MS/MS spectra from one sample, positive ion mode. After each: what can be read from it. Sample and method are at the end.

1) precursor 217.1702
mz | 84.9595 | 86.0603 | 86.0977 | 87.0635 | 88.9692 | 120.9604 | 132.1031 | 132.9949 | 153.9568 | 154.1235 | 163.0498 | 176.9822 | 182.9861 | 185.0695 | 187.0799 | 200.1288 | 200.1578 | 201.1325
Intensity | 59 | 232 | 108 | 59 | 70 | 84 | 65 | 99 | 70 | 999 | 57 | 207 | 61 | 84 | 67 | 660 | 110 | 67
By mass alone: 86.0977 C5H12N+. Formula: undetermined. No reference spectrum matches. RT = 6.2 min

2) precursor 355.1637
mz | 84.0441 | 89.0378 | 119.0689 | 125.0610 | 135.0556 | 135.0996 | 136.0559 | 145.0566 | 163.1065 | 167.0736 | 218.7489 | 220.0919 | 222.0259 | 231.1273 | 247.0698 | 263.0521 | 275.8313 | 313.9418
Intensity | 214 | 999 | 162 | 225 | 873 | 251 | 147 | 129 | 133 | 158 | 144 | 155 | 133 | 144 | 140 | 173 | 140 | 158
By mass alone: 163.1065 C6H15N2O3+, 119.0689 C5H11O3+. Formula: undetermined. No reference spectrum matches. RT = 6.2 min

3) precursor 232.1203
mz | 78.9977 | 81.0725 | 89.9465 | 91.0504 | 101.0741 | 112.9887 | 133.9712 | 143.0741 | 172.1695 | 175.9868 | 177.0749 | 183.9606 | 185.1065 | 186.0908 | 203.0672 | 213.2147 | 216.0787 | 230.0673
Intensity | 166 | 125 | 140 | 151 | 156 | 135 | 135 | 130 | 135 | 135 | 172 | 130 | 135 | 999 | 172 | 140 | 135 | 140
Ranked ion formulas (unconfirmed): C10H18NO5+ (31% of fragment height). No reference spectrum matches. RT = 6.3 min
